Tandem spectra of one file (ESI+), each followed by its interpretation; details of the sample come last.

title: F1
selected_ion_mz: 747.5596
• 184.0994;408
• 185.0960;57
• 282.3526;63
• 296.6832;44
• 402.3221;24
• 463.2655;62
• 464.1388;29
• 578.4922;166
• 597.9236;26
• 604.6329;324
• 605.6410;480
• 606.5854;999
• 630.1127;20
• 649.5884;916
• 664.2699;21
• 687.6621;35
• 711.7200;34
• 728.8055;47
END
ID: Tentative composition C40H80N2O8P+. This scan alone may not settle the call. Observed at 56.1 min.

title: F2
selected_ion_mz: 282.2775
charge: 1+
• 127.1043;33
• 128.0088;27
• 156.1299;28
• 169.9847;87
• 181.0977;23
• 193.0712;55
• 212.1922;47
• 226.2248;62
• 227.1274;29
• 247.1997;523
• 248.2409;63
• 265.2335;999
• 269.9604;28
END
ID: Tentative composition C18H36NO+. This scan alone may not settle the call. Much of the strong signal is not assigned to this ion. Observed at 56.3 min.

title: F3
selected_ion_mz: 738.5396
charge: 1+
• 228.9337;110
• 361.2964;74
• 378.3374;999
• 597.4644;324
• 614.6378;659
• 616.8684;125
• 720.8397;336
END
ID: A weak lead: PC 34:3, C42H78NO8P, [M+H-H2O]+. Observed at 56.4 min.
Peak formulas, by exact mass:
- m/z 378.3374 C24H44NO2+
- m/z 597.4644 C35H66O5P+

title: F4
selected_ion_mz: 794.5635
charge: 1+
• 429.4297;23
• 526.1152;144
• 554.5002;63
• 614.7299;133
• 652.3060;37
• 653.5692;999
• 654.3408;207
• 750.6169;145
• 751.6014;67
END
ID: Tentative composition C43H82NNaO8P+. Observed at 56.5 min.

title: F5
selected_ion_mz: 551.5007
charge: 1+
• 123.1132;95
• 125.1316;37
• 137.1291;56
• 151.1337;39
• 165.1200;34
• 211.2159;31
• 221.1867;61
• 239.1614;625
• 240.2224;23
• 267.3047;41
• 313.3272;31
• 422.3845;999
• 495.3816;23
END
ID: Tentative composition C35H67O4+. This scan alone may not settle the call. Observed at 56.6 min.

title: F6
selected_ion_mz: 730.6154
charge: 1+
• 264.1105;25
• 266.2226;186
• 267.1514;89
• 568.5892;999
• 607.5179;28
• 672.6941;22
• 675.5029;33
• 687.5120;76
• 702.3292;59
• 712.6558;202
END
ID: The ion is C42H84NO8+. This scan alone may not settle the call. Observed at 56.6 min.

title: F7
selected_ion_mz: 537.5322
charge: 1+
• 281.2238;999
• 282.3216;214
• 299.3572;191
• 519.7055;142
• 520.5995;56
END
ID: The ion is C34H69N2O2+. This scan alone may not settle the call. Observed at 57.0 min.

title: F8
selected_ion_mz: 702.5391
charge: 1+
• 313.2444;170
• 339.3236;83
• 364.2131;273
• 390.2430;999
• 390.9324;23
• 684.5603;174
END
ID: Tentative composition C39H77NO7P+. This scan alone may not settle the call. Observed at 57.0 min.

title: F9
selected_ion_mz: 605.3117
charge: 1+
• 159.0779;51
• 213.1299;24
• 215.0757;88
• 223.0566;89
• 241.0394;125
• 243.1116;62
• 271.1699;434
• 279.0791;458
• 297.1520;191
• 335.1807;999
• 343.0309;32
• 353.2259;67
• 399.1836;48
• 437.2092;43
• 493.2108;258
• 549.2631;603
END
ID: The ion is C33H51O6P2+. This scan alone may not settle the call. Observed at 57.1 min.

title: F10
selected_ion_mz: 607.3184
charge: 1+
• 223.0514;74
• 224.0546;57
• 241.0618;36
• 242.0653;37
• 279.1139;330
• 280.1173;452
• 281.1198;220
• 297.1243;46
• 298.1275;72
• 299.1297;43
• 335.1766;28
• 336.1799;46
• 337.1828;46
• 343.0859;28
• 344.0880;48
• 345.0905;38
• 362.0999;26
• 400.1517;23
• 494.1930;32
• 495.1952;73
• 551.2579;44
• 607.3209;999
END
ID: Tentative composition C33H51O6P2+. The selected precursor is its M+2 isotope peak. Observed at 57.2 min.

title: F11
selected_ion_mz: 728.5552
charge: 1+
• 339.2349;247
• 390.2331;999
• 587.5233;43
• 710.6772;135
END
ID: C41H79NO7P+; most likely C41H78NO7P as [M+H]+. No structure assigned. Likely class: Glycerophospholipids. This scan alone may not settle the call. Observed at 57.4 min.

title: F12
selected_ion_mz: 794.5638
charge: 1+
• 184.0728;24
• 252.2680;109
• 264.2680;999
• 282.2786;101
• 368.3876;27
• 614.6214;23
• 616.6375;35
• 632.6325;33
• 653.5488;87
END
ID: Probably PE 40:5, C45H80NO8P, as [M+H]+. Observed at 57.5 min.
Peak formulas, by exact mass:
- m/z 252.2680 C17H34N+
- m/z 264.2680 C18H34N+
- m/z 282.2786 C18H36NO+
- m/z 653.5488 C43H73O4+

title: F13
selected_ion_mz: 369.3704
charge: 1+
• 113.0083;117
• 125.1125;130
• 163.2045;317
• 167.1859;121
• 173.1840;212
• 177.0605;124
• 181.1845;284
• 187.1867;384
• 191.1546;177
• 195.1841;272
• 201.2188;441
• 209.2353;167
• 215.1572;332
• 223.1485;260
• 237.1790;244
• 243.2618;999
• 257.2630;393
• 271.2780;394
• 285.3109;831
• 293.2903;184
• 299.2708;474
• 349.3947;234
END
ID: Tentative composition C24H49O2+. Much of the strong signal is not assigned to this ion. Observed at 57.7 min.

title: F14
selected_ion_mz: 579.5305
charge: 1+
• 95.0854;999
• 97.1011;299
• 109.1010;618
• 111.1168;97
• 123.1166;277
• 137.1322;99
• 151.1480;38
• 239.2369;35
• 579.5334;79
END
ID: Tentative composition C37H71O4+. Observed at 57.9 min.
Peak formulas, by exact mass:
- m/z 95.0854 C7H11+
- m/z 97.1011 C7H13+
- m/z 109.1010 C8H13+
- m/z 111.1168 C8H15+
- m/z 123.1166 C9H15+
- m/z 137.1322 C10H17+
- m/z 579.5334 C37H71O4+ (precursor)

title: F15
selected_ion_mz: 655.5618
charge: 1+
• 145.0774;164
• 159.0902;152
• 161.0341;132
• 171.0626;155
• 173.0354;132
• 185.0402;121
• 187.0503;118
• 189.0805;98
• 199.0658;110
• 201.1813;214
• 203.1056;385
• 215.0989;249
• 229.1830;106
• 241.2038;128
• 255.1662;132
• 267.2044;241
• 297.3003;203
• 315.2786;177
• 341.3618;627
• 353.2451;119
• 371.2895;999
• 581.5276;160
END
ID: The ion is C43H75O4+. This scan alone may not settle the call. Observed at 57.9 min.

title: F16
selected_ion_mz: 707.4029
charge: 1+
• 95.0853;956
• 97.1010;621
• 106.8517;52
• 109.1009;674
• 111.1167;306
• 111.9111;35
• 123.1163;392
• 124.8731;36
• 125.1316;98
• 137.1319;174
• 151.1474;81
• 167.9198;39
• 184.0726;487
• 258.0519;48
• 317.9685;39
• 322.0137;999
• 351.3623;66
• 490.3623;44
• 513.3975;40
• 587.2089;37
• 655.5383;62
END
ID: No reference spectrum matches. No confident formula. By mass alone: 151.1474 C11H19+, 137.1319 C10H17+, 125.1316 C9H17+, 123.1163 C9H15+, 111.1167 C8H15+, 109.1009 C8H13+, 97.1010 C7H13+, 95.0853 C7H11+. Observed at 58.0 min.

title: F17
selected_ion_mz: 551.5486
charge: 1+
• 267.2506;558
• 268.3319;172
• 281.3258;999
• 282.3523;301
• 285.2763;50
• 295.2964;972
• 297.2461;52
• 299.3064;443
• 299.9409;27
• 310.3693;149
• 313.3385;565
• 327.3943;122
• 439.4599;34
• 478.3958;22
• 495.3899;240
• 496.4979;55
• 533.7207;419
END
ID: The ion is C35H71N2O2+. This scan alone may not settle the call. Much of the strong signal is not assigned to this ion. Observed at 58.0 min.

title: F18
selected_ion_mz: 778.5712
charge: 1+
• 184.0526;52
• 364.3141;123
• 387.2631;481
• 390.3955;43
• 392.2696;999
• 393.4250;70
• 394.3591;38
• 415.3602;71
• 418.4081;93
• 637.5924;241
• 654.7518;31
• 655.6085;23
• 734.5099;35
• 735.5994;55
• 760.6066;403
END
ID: The ion is C45H81NO7P+. Likely class: Glycerophospholipids. This scan alone may not settle the call. Observed at 58.0 min.
Peak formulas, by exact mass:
- m/z 637.5924 C44H77O2+

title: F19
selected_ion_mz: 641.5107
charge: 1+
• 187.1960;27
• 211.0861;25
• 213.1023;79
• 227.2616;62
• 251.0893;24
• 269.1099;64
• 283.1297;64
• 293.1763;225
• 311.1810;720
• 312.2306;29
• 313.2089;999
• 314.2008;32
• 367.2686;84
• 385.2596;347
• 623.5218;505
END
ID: The ion is C41H69O5+. This scan alone may not settle the call. Observed at 58.1 min.

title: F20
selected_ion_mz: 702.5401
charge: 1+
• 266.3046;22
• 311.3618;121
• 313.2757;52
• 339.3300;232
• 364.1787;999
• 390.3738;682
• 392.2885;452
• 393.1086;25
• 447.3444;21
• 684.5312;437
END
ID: Tentative composition C39H77NO7P+. Observed at 58.1 min.
Peak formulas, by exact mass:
- m/z 364.1787 C20H29O4P+•
- m/z 390.3738 C26H48NO+
- m/z 684.5312 C39H75NO6P+ loss of H2O

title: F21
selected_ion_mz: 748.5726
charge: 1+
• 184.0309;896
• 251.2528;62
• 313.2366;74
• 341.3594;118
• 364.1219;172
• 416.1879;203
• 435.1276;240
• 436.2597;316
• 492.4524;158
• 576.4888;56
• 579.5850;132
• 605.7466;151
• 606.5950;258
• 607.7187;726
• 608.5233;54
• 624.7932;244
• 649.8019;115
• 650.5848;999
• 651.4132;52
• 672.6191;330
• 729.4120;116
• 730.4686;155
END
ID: Tentative composition C41H81NO8P+. The selected precursor is its M+2 isotope peak. Observed at 58.1 min.

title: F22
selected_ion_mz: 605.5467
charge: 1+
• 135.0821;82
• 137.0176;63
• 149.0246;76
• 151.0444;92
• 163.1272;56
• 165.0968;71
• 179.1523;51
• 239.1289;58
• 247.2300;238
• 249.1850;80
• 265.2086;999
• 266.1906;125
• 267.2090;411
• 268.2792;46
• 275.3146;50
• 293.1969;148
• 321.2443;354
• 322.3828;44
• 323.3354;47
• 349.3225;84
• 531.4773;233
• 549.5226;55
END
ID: The ion is C39H73O4+. This scan alone may not settle the call. Observed at 58.1 min.

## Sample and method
Species: Mus musculus
Acquired on: LTQ Orbitrap Velos
This injection: extract: MPLEx chloroform/methanol, lipid phase; treatment: mock (PBS); time: 1 days; material: brain cortex; method: LC-MS/MS lipidomics, positive mode, C18 150 mm; strain: C57BL/6J
Title: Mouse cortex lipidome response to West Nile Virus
